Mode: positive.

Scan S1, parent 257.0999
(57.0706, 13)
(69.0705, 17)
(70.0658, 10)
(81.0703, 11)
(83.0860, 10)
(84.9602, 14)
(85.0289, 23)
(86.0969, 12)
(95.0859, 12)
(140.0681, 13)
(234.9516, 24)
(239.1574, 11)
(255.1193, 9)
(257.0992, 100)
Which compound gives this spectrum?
Fragments with one fitting formula: 95.0859 C7H11+, 86.0969 C5H12N+, 85.0289 C4H5O2+, 83.0860 C6H11+, 81.0703 C6H9+, 70.0658 C4H8N+, 69.0705 C5H9+, 57.0706 C4H9+. Possible markers: 86.0969 (leucine or isoleucine immonium), 70.0658 (proline immonium). Formula: undetermined. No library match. tR 2.2 min.

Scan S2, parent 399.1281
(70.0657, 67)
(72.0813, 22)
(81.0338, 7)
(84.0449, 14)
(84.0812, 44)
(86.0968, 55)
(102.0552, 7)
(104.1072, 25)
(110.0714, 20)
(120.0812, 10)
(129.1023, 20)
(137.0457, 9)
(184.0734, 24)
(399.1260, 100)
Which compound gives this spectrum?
Fragments with one fitting formula: 120.0812 C8H10N+, 110.0714 C5H8N3+, 104.1072 C5H14NO+, 102.0552 C4H8NO2+, 86.0968 C5H12N+, 84.0812 C5H10N+, 84.0449 C4H6NO+, 81.0338 C5H5O+, 72.0813 C4H10N+, 70.0657 C4H8N+. Possible markers: 120.0812 (phenylalanine immonium), 110.0714 (histidine immonium), 104.1072 (choline). Formula candidates: C12H24N4O9P+, score 0.08. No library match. tR 2.2 min.

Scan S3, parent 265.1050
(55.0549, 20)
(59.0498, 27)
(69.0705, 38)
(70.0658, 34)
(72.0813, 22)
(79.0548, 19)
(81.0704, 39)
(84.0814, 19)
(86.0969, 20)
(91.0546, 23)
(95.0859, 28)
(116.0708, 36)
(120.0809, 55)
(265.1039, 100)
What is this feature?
Fragments with one fitting formula: 120.0809 C8H10N+, 116.0708 C5H10NO2+, 95.0859 C7H11+, 91.0546 C7H7+, 86.0969 C5H12N+, 84.0814 C5H10N+, 81.0704 C6H9+, 79.0548 C6H7+, 72.0813 C4H10N+, 70.0658 C4H8N+, 69.0705 C5H9+, 59.0498 C3H7O+, 55.0549 C4H7+. Possible markers: 120.0809 (phenylalanine immonium), 91.0546 (benzyl or tropylium), 86.0969 (leucine or isoleucine immonium). Formula: undetermined. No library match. tR 2.2 min.

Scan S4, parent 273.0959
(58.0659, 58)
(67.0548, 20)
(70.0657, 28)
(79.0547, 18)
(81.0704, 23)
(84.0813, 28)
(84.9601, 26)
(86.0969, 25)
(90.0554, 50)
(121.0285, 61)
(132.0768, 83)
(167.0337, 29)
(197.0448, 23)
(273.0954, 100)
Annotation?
Neutral losses: C2H8NO4P to 132.0768. Fragments with one fitting formula: 90.0554 C3H8NO2+, 86.0969 C5H12N+, 84.0813 C5H10N+, 81.0704 C6H9+, 79.0547 C6H7+, 70.0657 C4H8N+, 67.0548 C5H7+, 58.0659 C3H8N+. Possible markers: 86.0969 (leucine or isoleucine immonium), 84.0813 (lysine or pipecolate immonium), 70.0657 (proline immonium). Formula: undetermined. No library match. tR 2.2 min.

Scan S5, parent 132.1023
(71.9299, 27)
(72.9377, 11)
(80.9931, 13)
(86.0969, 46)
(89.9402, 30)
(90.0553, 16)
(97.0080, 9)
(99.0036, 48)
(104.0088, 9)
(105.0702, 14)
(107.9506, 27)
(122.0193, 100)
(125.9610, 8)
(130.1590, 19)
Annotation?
Likely formula C6H13NO2 ([M+H]+, ion C6H14NO2+). Much of the strong signal is not assigned to this ion. tR 2.2 min.

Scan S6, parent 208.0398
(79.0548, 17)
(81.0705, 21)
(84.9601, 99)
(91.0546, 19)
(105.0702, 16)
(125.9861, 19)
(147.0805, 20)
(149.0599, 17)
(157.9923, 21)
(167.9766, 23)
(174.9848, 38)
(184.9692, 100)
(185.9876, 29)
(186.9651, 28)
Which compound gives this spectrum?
Formula: undetermined. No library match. tR 2.2 min.

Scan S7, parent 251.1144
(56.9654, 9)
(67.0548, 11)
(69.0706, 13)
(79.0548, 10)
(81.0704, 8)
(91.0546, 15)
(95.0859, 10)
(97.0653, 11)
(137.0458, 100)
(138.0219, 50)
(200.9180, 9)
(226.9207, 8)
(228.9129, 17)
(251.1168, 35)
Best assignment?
Fragments with one fitting formula: 97.0653 C6H9O+, 95.0859 C7H11+, 91.0546 C7H7+, 81.0704 C6H9+, 79.0548 C6H7+, 69.0706 C5H9+, 67.0548 C5H7+. Possible markers: 91.0546 (benzyl or tropylium). Formula candidates: C11H15N4O3+, score 0.12. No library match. tR 2.2 min.

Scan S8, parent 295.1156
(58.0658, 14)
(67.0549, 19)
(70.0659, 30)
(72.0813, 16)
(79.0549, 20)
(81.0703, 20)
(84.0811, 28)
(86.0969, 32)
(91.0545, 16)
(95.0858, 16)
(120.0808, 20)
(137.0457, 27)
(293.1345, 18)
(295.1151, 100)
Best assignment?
Fragments with one fitting formula: 120.0808 C8H10N+, 95.0858 C7H11+, 91.0545 C7H7+, 86.0969 C5H12N+, 84.0811 C5H10N+, 81.0703 C6H9+, 79.0549 C6H7+, 72.0813 C4H10N+, 70.0659 C4H8N+, 67.0549 C5H7+, 58.0658 C3H8N+. Possible markers: 120.0808 (phenylalanine immonium), 91.0545 (benzyl or tropylium), 84.0811 (lysine or pipecolate immonium). Formula: undetermined. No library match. tR 2.2 min.

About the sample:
Acquired on: Q Exactive
Run type: pooled QC
Method: C8 column, positive mode, Q Exactive
Dataset: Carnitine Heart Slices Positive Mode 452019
